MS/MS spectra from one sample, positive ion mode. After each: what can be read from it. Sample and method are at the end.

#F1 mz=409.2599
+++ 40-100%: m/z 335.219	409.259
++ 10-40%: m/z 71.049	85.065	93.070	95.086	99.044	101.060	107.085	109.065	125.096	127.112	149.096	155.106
Low-mass fragments fit 149.096 C10H13O+, 109.065 C7H9O+, 107.085 C8H11+, 95.086 C7H11+, 93.070 C7H9+, 71.049 C4H7O+. tR 239 s.

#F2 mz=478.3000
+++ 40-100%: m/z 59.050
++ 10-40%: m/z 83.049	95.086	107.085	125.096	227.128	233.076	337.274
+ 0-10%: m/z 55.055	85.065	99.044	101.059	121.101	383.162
C23H44NO9+; most likely C23H40O9 as [M+NH4]+. No structure assigned. tR 239 s.
Fragment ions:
  55.055: C4H7+
  59.050: C3H7O+
  83.049: C5H7O+
  85.065: C5H9O+
  95.086: C7H11+
  99.044: C5H7O2+
  101.059: C5H9O2+
  107.085: C8H11+
  125.096: C8H13O+
  227.128: C12H19O4+
  337.274: C21H37O3+ (loss of C2H7NO6)

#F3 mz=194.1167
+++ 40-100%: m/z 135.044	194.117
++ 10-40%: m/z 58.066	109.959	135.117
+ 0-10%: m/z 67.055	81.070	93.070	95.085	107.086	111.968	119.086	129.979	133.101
Best ion formula, uncertain: C11H16NO2+. tR 240 s.
Fragment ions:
  58.066: C3H8N+ (loss of C8H8O2)
  67.055: C5H7+ (loss of C6H9NO2)
  81.070: C6H9+ (loss of C5H7NO2)
  93.070: C7H9+ (loss of C4H7NO2)
  95.085: C7H11+ (loss of C4H5NO2)
  107.086: C8H11+ (loss of C3H5NO2)
  119.086: C9H11+ (loss of C2H5NO2)
  133.101: C10H13+ (loss of CH3NO2)
  135.044: C8H7O2+ (loss of C3H9N)
  135.117: C10H15+ (loss of CHNO2)
  194.117: C11H16NO2+ precursor
Possible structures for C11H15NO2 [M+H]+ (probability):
  1,3-Benzodioxolylbutanamine, CCC(N)Cc1ccc2c(c1)OCO2 0.10
  2-oxa-4-azatetracyclo[6.3.1.16,10.01,5]tridecan-3-one, O=C1NC2C3CC4CC(C3)CC2(C4)O1 0.03
  none of these 0.87

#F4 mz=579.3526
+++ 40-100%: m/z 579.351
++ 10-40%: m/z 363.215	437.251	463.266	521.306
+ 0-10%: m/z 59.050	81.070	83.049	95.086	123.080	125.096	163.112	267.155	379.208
Best ion formula, uncertain: C32H51O9+. This ion alone may not settle the call. tR 240 s.
Fragment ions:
  59.050: C3H7O+
  81.070: C6H9+
  83.049: C5H7O+
  95.086: C7H11+
  123.080: C8H11O+
  125.096: C8H13O+
  163.112: C11H15O+
  363.215: C21H31O5+
  437.251: C24H37O7+ (loss of C8H14O2)
  579.351: C32H51O9+ precursor

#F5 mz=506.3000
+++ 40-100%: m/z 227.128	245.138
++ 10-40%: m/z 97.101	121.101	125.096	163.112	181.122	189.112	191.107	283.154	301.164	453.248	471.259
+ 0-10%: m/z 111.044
Best ion formula, uncertain: C24H44NO10+. tR 241 s.
Fragment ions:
  97.101: C7H13+
  111.044: C6H7O2+
  125.096: C8H13O+
  163.112: C11H15O+
  181.122: C11H17O2+
  189.112: C9H17O4+
  191.107: C12H15O2+
  227.128: C12H19O4+
  245.138: C12H21O5+
  283.154: C15H23O5+
  301.164: C15H25O6+
  453.248: C24H37O8+ (loss of 2 H2O + NH3)
  471.259: C24H39O9+ (loss of H2O + NH3)

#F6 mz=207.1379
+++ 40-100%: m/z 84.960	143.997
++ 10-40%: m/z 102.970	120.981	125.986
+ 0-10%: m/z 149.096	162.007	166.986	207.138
Ion formula C13H19O2+; adduct and structure open. A better scan would help confirm this. Some main peaks are unassigned, so the spectrum may be mixed. tR 243 s.

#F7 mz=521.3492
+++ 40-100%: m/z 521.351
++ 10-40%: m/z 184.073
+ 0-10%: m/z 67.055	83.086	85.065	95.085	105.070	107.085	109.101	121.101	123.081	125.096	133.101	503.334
Low-mass fragments fit 133.101 C10H13+, 123.081 C8H11O+, 109.101 C8H13+, 107.085 C8H11+, 105.070 C8H9+, 95.085 C7H11+, 85.065 C5H9O+, 83.086 C6H11+, 67.055 C5H7+. tR 243 s.

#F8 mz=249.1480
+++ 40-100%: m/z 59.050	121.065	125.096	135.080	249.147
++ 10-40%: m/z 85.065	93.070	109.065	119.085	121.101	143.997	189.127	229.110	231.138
Ion formula C15H21O3+; adduct and structure open. A better scan would help confirm this. tR 244 s.
Fragment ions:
  59.050: C3H7O+ (loss of C12H14O2)
  85.065: C5H9O+ (loss of C10H12O2)
  93.070: C7H9+ (loss of C8H12O3)
  109.065: C7H9O+ (loss of C8H12O2)
  119.085: C9H11+ (loss of C6H10O3)
  121.065: C8H9O+ (loss of C7H12O2)
  125.096: C8H13O+ (loss of C7H8O2)
  135.080: C9H11O+ (loss of C6H10O2)
  189.127: C13H17O+ (loss of C2H4O2)
  231.138: C15H19O2+ (loss of H2O)
  249.147: C15H21O3+ precursor

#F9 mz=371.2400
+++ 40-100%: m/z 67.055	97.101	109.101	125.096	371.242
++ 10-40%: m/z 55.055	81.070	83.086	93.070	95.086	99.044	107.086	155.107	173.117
Best ion formula, uncertain: C20H35O6+. This ion alone may not settle the call. tR 244 s.
Fragment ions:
  55.055: C4H7+
  67.055: C5H7+
  81.070: C6H9+
  83.086: C6H11+
  93.070: C7H9+
  95.086: C7H11+
  97.101: C7H13+
  99.044: C5H7O2+
  107.086: C8H11+
  109.101: C8H13+
  125.096: C8H13O+
  155.107: C9H15O2+
  173.117: C9H17O3+ (loss of C11H18O3)
  371.242: C20H35O6+ precursor

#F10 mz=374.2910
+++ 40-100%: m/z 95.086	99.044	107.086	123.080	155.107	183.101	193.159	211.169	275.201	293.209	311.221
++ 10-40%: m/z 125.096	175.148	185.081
Best ion formula, uncertain: C20H40NO5+. A better scan would help confirm this. tR 245 s.
Fragment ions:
  95.086: C7H11+
  99.044: C5H7O2+
  107.086: C8H11+
  123.080: C8H11O+
  125.096: C8H13O+
  155.107: C9H15O2+
  175.148: C13H19+ (loss of C7H21NO5)
  183.101: C10H15O3+ (loss of C10H25NO2)
  185.081: C9H13O4+ (loss of C11H27NO)
  193.159: C13H21O+ (loss of C7H19NO4)
  211.169: C13H23O2+ (loss of C7H17NO3)
  275.201: C18H27O2+ (loss of C2H13NO3)
  311.221: C18H31O4+ (loss of C2H9NO)

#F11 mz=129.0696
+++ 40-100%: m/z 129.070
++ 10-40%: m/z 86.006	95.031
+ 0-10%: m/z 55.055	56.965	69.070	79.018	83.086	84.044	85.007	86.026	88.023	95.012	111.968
Best ion formula, uncertain: C10H9+. tR 245 s.

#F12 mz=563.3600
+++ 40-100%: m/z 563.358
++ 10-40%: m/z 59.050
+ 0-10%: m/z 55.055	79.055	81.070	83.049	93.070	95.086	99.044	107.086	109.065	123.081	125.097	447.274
Low-mass fragments fit 125.097 C8H13O+, 123.081 C8H11O+, 107.086 C8H11+, 95.086 C7H11+, 93.070 C7H9+, 83.049 C5H7O+, 81.070 C6H9+, 79.055 C6H7+, 59.050 C3H7O+, 55.055 C4H7+. Candidate ion formulas, none certain: C32H51O8+ (score 0.16, explains 92%). tR 245 s.

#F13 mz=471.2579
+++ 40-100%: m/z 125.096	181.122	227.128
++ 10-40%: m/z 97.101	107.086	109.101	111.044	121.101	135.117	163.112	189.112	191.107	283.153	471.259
Best ion formula, uncertain: C24H39O9+. tR 246 s.
Fragment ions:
  97.101: C7H13+
  107.086: C8H11+
  109.101: C8H13+
  111.044: C6H7O2+
  125.096: C8H13O+
  135.117: C10H15+
  163.112: C11H15O+
  181.122: C11H17O2+
  189.112: C9H17O4+
  191.107: C12H15O2+
  227.128: C12H19O4+
  283.153: C15H23O5+ (loss of C9H16O4)
  471.259: C24H39O9+ precursor

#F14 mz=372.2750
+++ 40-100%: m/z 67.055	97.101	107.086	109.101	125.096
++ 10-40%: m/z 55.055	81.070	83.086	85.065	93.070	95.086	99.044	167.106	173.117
Best ion formula, uncertain: C20H38NO5+. A better scan would help confirm this. tR 246 s.
Fragment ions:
  55.055: C4H7+
  67.055: C5H7+
  81.070: C6H9+
  83.086: C6H11+
  85.065: C5H9O+
  93.070: C7H9+
  95.086: C7H11+
  97.101: C7H13+
  99.044: C5H7O2+
  107.086: C8H11+
  109.101: C8H13+
  125.096: C8H13O+
  167.106: C10H15O2+
  173.117: C9H17O3+ (loss of C11H21NO2)

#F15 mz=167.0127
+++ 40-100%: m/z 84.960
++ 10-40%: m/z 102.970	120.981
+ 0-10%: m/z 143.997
Reads as calcium adduct ion (CaC5H7N2O2+). tR 247 s.

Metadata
Organism or sample type: Homo sapiens
MS platform: Q Exactive
Material: vagina
Method: C18 positive ESI, Q Exactive
Clinical group: healthy
Extract: ethanol-water (9:1)
Study: Amerindians UrbanizationGradient
MassIVE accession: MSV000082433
